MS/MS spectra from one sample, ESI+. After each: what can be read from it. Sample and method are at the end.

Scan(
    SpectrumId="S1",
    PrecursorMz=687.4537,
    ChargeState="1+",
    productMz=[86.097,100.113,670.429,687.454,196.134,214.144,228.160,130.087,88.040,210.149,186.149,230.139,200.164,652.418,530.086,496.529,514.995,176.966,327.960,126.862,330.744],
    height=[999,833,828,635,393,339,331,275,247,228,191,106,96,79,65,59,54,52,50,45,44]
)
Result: By mass alone: 130.087 C6H12NO2+, 88.040 C3H6NO2+. Elutes at 4.6 min.

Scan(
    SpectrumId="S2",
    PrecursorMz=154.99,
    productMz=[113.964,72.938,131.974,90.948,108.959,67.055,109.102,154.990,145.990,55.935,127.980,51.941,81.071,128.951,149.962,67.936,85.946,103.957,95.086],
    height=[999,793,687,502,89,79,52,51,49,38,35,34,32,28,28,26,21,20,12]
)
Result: Likely inorganic or metal-containing ion. Elutes at 4.6 min.

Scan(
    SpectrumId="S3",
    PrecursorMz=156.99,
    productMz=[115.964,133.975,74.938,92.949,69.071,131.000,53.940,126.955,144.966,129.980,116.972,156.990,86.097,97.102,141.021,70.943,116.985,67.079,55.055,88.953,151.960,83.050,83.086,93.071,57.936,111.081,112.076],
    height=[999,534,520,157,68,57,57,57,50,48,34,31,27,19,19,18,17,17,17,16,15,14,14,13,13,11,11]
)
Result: Likely inorganic or metal-containing ion. Elutes at 4.7 min.

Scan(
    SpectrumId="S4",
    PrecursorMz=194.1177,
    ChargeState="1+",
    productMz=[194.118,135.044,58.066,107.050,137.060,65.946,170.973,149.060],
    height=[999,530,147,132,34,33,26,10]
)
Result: By mass alone: 137.060 C8H9O2+, 107.050 C7H7O+. Elutes at 4.7 min.

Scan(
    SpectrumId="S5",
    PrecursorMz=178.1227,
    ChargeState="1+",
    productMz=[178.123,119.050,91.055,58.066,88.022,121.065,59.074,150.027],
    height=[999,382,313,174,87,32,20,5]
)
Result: By mass alone: 121.065 C8H9O+. Elutes at 4.7 min.

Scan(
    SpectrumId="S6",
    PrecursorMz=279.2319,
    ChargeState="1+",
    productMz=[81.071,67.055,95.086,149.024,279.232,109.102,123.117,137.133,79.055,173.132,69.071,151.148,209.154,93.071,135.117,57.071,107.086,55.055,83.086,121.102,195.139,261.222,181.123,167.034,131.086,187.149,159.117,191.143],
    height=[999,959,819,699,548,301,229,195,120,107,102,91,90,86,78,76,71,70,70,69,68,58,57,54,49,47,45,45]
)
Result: By mass alone: 123.117 C9H15+, 109.102 C8H13+, 95.086 C7H11+. Elutes at 4.7 min.

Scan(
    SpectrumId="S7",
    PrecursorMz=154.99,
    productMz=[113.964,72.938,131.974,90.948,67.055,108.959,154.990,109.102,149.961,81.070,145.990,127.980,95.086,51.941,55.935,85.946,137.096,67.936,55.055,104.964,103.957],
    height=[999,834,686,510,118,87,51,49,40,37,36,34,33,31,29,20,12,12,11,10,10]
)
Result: Likely inorganic or metal-containing ion. Elutes at 4.7 min.

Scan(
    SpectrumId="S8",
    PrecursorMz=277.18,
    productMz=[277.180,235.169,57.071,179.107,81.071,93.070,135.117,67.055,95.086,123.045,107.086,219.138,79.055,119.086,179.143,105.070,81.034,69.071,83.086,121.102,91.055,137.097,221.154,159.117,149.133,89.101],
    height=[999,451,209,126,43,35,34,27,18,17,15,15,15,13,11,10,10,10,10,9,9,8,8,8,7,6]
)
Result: By mass alone: 135.117 C10H15+, 93.070 C7H9+. Elutes at 4.7 min.

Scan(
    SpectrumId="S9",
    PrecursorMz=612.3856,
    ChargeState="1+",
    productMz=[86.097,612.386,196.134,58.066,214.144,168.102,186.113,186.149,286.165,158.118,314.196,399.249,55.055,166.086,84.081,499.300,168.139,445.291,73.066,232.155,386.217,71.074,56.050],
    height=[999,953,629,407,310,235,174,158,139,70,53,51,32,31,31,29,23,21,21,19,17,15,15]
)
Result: By mass alone: 168.102 C9H14NO2+, 158.118 C8H16NO2+. Elutes at 4.7 min.

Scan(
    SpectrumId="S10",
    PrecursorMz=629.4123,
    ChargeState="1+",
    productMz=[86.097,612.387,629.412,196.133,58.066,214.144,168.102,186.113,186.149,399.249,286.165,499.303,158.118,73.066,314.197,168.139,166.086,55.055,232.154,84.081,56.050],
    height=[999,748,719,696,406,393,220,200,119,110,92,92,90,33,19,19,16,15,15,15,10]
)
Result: By mass alone: 158.118 C8H16NO2+. Elutes at 4.7 min.

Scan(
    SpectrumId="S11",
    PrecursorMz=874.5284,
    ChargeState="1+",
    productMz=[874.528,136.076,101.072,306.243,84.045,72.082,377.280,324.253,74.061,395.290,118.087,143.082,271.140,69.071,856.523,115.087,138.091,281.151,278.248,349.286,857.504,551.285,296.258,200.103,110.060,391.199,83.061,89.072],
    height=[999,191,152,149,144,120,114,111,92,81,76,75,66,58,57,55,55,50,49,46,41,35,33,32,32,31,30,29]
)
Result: By mass alone: 136.076 C8H10NO+, 118.087 C5H12NO2+, 101.072 C4H9N2O+. Possible markers: 136.076 (tyrosine immonium). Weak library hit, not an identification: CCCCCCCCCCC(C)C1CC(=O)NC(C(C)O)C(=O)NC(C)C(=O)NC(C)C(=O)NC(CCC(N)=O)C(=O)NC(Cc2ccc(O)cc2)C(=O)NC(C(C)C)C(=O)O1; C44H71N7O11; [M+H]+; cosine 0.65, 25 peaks. Elutes at 4.7 min.

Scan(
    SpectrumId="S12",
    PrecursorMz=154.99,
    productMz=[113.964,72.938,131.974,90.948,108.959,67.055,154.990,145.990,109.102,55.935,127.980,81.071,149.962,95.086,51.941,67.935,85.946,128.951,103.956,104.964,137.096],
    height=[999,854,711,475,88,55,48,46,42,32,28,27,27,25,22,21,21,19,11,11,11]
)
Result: Likely inorganic or metal-containing ion. Elutes at 4.7 min.

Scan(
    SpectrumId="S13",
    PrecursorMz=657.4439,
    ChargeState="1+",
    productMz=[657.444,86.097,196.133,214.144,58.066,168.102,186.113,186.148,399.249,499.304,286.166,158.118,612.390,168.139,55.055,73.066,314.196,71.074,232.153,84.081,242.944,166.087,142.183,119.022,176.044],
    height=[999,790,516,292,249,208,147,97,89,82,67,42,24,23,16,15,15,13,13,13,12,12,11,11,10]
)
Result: By mass alone: 168.102 C9H14NO2+, 158.118 C8H16NO2+. Elutes at 4.7 min.

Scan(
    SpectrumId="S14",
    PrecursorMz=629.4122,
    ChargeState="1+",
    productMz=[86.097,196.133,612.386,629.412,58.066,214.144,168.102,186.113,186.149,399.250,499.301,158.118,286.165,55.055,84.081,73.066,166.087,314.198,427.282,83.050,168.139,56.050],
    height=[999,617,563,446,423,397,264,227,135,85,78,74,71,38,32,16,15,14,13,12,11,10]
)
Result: By mass alone: 168.102 C9H14NO2+, 158.118 C8H16NO2+. Elutes at 4.8 min.

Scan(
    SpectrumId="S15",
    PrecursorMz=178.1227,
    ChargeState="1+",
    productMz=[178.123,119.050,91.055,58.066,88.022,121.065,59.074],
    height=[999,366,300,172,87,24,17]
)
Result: By mass alone: 121.065 C8H9O+. Elutes at 4.8 min.

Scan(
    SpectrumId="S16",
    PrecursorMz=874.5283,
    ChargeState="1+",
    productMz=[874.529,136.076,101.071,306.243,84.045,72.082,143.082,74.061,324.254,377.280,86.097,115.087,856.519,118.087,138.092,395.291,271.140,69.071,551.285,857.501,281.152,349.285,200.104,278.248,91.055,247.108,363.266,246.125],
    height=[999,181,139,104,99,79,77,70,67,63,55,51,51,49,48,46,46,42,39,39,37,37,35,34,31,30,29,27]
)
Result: By mass alone: 143.082 C6H11N2O2+, 136.076 C8H10NO+, 101.071 C4H9N2O+. Possible markers: 136.076 (tyrosine immonium). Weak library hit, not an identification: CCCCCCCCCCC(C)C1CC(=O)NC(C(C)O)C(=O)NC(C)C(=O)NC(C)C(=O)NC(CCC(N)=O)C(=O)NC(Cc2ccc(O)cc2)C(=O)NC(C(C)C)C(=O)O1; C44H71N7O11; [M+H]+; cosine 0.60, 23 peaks. Elutes at 4.8 min.

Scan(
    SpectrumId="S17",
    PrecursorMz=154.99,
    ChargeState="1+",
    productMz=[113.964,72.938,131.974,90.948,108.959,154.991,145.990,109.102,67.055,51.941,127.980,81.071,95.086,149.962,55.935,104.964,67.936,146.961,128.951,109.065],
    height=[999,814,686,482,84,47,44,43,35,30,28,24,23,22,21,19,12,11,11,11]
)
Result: Likely inorganic or metal-containing ion. Elutes at 4.8 min.

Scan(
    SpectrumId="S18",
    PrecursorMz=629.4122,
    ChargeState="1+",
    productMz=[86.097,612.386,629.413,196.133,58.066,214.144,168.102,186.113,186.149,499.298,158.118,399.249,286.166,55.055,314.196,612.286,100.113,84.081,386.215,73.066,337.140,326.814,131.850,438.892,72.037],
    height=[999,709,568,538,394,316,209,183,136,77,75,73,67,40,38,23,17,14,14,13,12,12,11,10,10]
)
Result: By mass alone: 158.118 C8H16NO2+. Elutes at 4.8 min.

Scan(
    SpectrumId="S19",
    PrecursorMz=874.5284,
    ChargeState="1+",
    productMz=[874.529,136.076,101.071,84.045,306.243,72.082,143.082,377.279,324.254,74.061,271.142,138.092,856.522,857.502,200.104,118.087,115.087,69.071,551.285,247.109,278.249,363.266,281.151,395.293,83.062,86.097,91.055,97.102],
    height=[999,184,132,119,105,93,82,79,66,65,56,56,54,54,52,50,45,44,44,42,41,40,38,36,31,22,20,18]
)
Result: By mass alone: 143.082 C6H11N2O2+, 136.076 C8H10NO+, 101.071 C4H9N2O+. Possible markers: 136.076 (tyrosine immonium). Elutes at 4.8 min.

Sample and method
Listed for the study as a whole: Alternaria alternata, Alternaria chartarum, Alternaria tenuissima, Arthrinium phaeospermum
Instrument: Q Exactive Plus
Preparation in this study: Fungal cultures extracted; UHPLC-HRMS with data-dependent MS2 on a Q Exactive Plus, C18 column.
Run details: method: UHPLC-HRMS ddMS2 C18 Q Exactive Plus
Data set: environmental fungi dataset 01
Repository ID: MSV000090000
